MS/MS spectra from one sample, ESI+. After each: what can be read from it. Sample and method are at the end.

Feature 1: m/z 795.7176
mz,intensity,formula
493.4206,1,C26H57N2O6+
494.4277,2,
495.4337,5,
496.4403,10,
497.4464,12,
498.4503,7,C30H60NO4+
519.4448,1,
520.4424,6,
521.4479,13,C32H59NO4+•
522.4495,12,C32H60NO4+
523.4604,2,
524.4587,2,
548.4728,2,
549.4826,4,C30H65N2O6+
550.4813,4,C34H64NO4+
552.4957,1,
576.5048,4,
577.5063,12,C36H67NO4+•
578.5111,15,
580.5309,1,C36H70NO4+
606.5446,1,C38H72NO4+ loss of C10H23NO2
795.7162,100,precursor
Assignment: Ion formula C48H95N2O6+; adduct and structure open. Another ion of the same compound would help confirm this. Elutes at 9.8 min.

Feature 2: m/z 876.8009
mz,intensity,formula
74.0974,2,
102.1287,31,
575.5025,2,C37H67O4+
577.5117,2,
603.5350,5,C39H71O4+
789.6133,2,
859.6733,1,
859.6968,4,
876.7948,100,precursor
Assignment: Best ion formula, uncertain: C55H106NO6+. Elutes at 9.8 min.

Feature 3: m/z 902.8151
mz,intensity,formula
100.1148,1,
102.1286,28,
573.4833,2,
575.5093,1,
591.5239,2,
599.5051,1,
600.4789,1,
601.5164,2,C39H69O4+
622.4887,1,
885.6990,6,
899.8013,2,
902.8082,100,precursor
Assignment: Ion formula C57H108NO6+; adduct and structure open. A better scan would help confirm this. Elutes at 9.9 min.

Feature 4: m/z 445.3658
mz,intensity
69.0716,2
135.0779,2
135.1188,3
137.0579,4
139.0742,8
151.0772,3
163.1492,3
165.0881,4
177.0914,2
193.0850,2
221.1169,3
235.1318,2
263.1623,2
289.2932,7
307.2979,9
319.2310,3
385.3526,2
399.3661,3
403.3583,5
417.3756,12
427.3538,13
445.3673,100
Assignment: Best ion formula, uncertain: C29H49O3+. A better scan would help confirm this. Elutes at 10.1 min.

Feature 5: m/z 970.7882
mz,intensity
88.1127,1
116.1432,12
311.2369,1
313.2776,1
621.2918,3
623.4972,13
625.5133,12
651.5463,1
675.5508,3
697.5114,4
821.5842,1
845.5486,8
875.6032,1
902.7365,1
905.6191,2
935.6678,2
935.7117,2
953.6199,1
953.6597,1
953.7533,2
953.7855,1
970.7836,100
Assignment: Ion formula C63H104NO6+; adduct and structure open. A better scan would help confirm this. Elutes at 10.1 min.

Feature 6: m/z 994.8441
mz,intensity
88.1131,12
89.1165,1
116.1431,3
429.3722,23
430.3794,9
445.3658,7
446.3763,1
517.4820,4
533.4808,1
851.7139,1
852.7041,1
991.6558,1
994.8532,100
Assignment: Low-mass fragments fit 116.1431 C7H18N+, 88.1131 C5H14N+. Elutes at 10.1 min.

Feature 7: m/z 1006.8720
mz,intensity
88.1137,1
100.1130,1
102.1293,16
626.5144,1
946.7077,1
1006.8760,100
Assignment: Best ion formula, uncertain: C65H116NO6+. A better scan would help confirm this. Elutes at 10.2 min.

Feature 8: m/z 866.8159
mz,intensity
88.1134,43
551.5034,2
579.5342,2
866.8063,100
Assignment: Best ion formula, uncertain: C54H108NO6+. Elutes at 10.3 min.

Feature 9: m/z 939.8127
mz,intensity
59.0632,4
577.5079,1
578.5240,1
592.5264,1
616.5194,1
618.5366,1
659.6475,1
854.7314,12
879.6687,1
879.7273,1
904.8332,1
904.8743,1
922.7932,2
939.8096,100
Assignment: Best ion formula, uncertain: C60H108NO6+. What was isolated is the M+1 isotope of that ion. Elutes at 10.3 min.

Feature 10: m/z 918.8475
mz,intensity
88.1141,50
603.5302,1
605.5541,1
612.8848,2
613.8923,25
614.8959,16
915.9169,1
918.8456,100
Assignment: Best ion formula, uncertain: C58H112NO6+. A better scan would help confirm this. Elutes at 10.3 min.

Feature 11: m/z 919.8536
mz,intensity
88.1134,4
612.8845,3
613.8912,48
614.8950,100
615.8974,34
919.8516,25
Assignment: Best ion formula, uncertain: C58H112NO6+. What was isolated is the M+1 isotope of that ion. Elutes at 10.4 min.

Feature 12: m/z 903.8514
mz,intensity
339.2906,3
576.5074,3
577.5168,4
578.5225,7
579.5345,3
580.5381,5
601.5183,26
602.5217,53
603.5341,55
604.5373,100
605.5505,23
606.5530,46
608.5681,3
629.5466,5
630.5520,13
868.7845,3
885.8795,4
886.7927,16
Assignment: Best ion formula, uncertain: C57H111N2O5+. Another ion of the same compound would help confirm this. Elutes at 10.7 min.

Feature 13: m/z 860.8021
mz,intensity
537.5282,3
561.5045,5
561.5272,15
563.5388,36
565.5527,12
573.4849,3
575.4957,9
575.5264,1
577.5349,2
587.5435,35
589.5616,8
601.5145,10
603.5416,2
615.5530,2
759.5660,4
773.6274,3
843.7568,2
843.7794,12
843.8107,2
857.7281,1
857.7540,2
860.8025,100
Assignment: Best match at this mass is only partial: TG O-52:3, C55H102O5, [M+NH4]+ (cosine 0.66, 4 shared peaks). Mass differences fit NH3 to 843.7794. Elutes at 10.8 min.

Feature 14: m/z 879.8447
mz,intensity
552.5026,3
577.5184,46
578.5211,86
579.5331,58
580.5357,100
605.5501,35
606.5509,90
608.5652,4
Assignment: Best ion formula, uncertain: C55H111N2O5+. Another ion of the same compound would help confirm this. Elutes at 10.8 min.

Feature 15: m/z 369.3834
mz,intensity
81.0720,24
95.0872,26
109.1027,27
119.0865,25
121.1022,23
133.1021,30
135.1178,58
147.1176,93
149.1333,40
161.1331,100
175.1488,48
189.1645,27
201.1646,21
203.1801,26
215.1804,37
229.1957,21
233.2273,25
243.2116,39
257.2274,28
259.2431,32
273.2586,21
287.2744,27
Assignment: Ranked ion formulas (unconfirmed): C23H49N2O+ 0.40. Low-mass fragments fit 161.1331 C12H17+, 149.1333 C11H17+, 147.1176 C11H15+, 135.1178 C10H15+, 133.1021 C10H13+, 121.1022 C9H13+, 119.0865 C9H11+. Elutes at 10.9 min.

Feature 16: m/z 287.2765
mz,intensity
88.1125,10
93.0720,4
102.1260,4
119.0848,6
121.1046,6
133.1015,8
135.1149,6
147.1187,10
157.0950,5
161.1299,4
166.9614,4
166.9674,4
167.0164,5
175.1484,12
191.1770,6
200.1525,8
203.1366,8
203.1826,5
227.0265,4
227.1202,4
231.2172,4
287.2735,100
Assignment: No annotation. Elutes at 10.9 min.

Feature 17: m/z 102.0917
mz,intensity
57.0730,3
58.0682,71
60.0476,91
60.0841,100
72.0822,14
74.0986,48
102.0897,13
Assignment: Best ion formula, uncertain: C5H12NO+. Elutes at 11.1 min.

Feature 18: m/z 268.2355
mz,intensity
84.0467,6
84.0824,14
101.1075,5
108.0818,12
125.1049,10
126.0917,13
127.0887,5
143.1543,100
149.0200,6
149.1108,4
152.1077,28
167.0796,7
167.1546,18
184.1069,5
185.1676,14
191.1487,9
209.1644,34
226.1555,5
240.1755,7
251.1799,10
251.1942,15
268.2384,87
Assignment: Low-mass fragments fit 143.1543 C8H19N2+. Elutes at 11.3 min.

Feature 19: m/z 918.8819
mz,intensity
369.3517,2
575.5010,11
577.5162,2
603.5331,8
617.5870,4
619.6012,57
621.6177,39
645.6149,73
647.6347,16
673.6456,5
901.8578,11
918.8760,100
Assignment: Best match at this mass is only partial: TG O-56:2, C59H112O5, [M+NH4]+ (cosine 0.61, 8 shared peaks). Mass differences fit NH3 to 901.8578. Elutes at 11.4 min.

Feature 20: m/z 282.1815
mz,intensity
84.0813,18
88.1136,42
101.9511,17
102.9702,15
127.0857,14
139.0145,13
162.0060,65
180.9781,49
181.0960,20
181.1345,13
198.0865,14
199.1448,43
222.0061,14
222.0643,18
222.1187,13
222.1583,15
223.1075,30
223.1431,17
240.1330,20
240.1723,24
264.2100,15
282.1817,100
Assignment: Mass differences fit C2H2O to 240.1723, C3H9N to 223.1075. Low-mass fragments fit 84.0813 C5H10N+. Often a marker: 84.0813 (lysine or pipecolate immonium); isomers are possible. Elutes at 11.6 min.

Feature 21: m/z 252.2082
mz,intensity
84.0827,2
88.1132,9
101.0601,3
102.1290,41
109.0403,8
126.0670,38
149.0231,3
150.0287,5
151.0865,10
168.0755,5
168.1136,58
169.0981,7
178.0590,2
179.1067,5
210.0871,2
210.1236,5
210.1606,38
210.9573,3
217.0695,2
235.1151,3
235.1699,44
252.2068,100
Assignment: Low-mass fragments fit 88.1132 C5H14N+. Elutes at 12.7 min.

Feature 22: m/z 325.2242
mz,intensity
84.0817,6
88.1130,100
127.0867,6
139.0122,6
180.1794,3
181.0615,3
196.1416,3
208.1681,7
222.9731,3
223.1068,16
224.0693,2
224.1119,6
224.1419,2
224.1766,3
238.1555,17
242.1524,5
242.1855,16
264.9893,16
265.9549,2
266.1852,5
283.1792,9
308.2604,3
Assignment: Low-mass fragments fit 88.1130 C5H14N+, 84.0817 C5H10N+. Elutes at 12.8 min.

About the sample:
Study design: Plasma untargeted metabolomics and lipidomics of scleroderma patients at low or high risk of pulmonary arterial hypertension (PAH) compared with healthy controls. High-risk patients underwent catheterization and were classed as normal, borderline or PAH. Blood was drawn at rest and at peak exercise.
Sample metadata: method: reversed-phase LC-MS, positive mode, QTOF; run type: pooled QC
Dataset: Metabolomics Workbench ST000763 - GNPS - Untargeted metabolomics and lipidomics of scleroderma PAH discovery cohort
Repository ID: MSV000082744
